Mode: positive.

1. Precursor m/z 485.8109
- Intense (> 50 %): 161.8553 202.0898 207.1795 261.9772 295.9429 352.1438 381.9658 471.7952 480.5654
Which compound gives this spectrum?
Likely inorganic or metal-containing ion. (p = 0.65). Eluted at 231 s. CE 21.

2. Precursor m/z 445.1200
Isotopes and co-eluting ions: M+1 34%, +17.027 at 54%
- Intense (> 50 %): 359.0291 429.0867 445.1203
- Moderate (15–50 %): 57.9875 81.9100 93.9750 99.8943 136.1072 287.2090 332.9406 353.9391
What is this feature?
Likely siloxane background ion. A better scan would help confirm this. (p = 0.93). Eluted at 231 s. CE 21.

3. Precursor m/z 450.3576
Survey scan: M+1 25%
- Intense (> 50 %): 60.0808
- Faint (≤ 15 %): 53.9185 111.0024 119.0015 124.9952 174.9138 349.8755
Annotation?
Ion formula probably C27H48NO4+. (p = 0.65). Eluted at 232 s. CE 21.
Annotated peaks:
  60.0808 C3H10N+

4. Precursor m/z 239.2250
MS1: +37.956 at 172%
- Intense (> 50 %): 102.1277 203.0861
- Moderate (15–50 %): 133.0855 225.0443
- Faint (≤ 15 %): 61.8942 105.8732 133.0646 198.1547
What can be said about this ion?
No confident formula. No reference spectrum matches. Eluted at 232 s. CE 21.

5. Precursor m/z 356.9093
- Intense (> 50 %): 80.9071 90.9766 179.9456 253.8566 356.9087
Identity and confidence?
Likely inorganic or metal-containing ion. (p = 0.65) The spectrum may be mixed. Eluted at 232 s. CE 21.

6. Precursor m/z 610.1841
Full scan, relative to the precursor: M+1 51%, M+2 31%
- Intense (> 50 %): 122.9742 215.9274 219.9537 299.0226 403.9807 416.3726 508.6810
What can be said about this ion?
Likely siloxane background ion. A better scan would help confirm this. (p = 0.93). Eluted at 232 s. CE 21.

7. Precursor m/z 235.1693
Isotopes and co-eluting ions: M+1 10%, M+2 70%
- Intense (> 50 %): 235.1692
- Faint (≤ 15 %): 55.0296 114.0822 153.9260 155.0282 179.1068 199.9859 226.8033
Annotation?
Composition C15H23O2+; not identified further. A better scan would help confirm this. Eluted at 233 s. CE 21.

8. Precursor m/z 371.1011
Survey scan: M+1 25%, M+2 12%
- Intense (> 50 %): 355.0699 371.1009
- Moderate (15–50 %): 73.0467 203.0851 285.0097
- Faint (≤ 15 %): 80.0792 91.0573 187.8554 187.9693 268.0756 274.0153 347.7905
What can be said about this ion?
Likely siloxane background ion. (p = 0.95). Eluted at 233 s. CE 21.

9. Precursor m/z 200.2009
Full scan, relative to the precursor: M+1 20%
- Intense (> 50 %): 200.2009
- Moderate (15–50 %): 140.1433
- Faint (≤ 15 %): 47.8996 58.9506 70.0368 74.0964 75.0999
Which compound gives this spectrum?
Ion C12H26NO+, likely [M+H]+ of C12H25NO; structure open. (p = 0.80). Eluted at 233 s. CE 21.
Annotated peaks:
  74.0964 C4H12N+
  140.1433 C9H18N+
  200.2009 C12H26NO+ (precursor)

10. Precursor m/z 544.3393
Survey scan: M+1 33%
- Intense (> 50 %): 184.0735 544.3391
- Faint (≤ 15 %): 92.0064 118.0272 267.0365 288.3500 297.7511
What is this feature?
Ion formula probably C28H51NO7P+. Class: Glycerophospholipids. (p = 0.85). Eluted at 233 s. CE 21.
Annotated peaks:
  184.0735 C5H15NO4P+
  544.3391 C28H51NO7P+ (precursor)

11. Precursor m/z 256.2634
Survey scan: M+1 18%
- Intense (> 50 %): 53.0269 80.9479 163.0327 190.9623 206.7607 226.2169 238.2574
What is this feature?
Ion formula probably C16H34NO+. Much of the strong signal is not assigned to this ion. Eluted at 233 s. CE 21.

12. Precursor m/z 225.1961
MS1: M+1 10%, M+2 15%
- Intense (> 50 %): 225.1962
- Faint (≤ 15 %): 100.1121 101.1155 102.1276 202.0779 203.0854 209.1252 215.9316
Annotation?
Ion formula probably C13H25N2O+. Eluted at 234 s. CE 21.

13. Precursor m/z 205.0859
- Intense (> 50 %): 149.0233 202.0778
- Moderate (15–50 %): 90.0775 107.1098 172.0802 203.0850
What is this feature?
Ion formula probably C12H13O3+. Eluted at 234 s. CE 21.

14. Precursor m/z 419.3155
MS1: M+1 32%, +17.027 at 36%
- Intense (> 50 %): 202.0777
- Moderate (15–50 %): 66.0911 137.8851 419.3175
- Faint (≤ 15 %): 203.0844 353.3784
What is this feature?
Ion formula probably C26H43O4+. Eluted at 234 s. CE 21.

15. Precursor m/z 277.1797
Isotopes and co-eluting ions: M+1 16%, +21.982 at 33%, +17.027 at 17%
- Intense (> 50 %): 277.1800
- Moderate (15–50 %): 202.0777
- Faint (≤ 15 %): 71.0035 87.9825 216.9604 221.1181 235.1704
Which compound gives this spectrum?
Composition C17H25O3+; not identified further. A better scan would help confirm this. Eluted at 235 s. CE 21.

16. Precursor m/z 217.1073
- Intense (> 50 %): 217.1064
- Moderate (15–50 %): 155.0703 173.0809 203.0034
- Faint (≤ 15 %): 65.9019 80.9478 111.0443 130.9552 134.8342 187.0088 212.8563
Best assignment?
Ion formula probably C10H17O5+. A better scan would help confirm this. Eluted at 235 s. CE 21.

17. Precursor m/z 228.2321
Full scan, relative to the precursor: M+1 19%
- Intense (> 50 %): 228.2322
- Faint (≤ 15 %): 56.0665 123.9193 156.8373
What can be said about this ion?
Ion formula probably C14H30NO+. Eluted at 235 s. CE 21.

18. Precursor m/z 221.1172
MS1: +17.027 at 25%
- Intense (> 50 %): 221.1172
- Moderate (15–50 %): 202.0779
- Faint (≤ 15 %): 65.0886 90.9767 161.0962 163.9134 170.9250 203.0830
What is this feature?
Composition C13H17O3+; not identified further. A better scan would help confirm this. Eluted at 235 s. CE 21.

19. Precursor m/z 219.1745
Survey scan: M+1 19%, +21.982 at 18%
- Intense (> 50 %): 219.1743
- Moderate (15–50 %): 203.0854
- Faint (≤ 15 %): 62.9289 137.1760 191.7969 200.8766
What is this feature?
Ion formula probably C15H23O+. A better scan would help confirm this. Eluted at 236 s. CE 21.

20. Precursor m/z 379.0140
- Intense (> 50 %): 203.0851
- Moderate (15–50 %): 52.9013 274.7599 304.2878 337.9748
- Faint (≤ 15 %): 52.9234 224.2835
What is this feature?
Likely inorganic or metal-containing ion. A better scan would help confirm this. (p = 0.78). Eluted at 236 s. CE 21.

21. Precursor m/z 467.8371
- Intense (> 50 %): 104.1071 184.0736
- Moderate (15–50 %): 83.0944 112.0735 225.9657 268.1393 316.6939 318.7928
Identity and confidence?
Likely inorganic or metal-containing ion. A better scan would help confirm this. (p = 0.78) The spectrum may be mixed. Eluted at 236 s. CE 21.

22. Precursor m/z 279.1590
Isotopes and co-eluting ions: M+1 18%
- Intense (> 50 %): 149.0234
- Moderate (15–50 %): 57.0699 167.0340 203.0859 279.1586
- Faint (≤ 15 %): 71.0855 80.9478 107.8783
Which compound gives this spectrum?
[M+H]+ of C16H22O4; best candidate, uncertain: MEHP, CCCCC(CC)COC(=O)c1ccccc1C(=O)O. Class: Benzene and substituted derivatives. (p = 0.64). Eluted at 237 s. CE 21.
Annotated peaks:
  57.0699 C4H9+
  71.0855 C5H11+
  149.0234 C8H5O3+
  167.0340 C8H7O4+
  279.1586 C16H23O4+ (precursor)
Candidates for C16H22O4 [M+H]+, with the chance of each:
  MEHP, CCCCC(CC)COC(=O)c1ccccc1C(=O)O, p=64%
  Octyl hydrogen phthalate, CCCCCCCCOC(=O)c1ccccc1C(=O)O, p=4%
  something else, p=32%

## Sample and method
Source: Homo sapiens; human cytomegalovirus
Acquired on: Thermo Orbitrap Exploris 240
Time: 72 hours post infection
Strain: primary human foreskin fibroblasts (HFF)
Treatment: HCMV infection with vehicle (water)
Material: cultured primary fibroblast cells
Method: positive mode, reversed phase C18
Sample: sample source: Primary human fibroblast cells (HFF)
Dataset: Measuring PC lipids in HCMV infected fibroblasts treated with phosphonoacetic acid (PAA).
